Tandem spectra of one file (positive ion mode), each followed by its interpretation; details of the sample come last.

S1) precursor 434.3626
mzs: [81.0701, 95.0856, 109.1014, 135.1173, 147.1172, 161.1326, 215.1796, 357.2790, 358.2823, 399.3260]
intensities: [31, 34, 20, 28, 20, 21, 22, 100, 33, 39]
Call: The ion is C27H48NO3+. Class: Steroids and steroid derivatives. This scan alone may not settle the call. Confidence 0.95. Observed at 294 s.
Fragment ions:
81.0701 C6H9+
95.0856 C7H11+
109.1014 C8H13+
135.1173 C10H15+
147.1172 C11H15+
161.1326 C12H17+
215.1796 C16H23+
357.2790 C24H37O2+ (C3H11NO lost)
399.3260 C27H43O2+ (H2O + NH3 lost)

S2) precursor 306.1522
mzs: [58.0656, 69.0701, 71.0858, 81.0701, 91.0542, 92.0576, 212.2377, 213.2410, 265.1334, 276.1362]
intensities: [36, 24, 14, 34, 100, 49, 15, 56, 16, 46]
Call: Fragments with one fitting formula: 91.0542 C7H7+, 81.0701 C6H9+, 71.0858 C5H11+, 69.0701 C5H9+, 58.0656 C3H8N+. Observed at 307 s.

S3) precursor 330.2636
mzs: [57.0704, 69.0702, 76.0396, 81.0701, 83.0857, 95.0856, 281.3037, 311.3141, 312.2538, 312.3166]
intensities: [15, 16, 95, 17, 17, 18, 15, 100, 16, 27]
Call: [M+H]+ of C18H35NO4; a weak lead is 3-hydroxyhexadecanoyl glycine, CCCCCCCCCCCCCC(O)CC(=O)NCC(=O)O or something close to it. Class: Carboxylic acids and derivatives. Confidence 0.59. Observed at 316 s.
Chance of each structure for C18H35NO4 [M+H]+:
3-hydroxyhexadecanoyl glycine, CCCCCCCCCCCCCC(O)CC(=O)NCC(=O)O, p=0.59
CCCCCCCCCC(O)CCCCCC(=O)NCC(=O)O (in silico), p=0.03
not listed, p=0.38
Fragment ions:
57.0704 C4H9+
69.0702 C5H9+
76.0396 C2H6NO2+
81.0701 C6H9+
83.0857 C6H11+
95.0856 C7H11+
312.2538 C18H34NO3+ (H2O lost)

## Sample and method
Sample origin: Mus musculus
Mass spectrometer: Q Exactive
Material: feces
Title: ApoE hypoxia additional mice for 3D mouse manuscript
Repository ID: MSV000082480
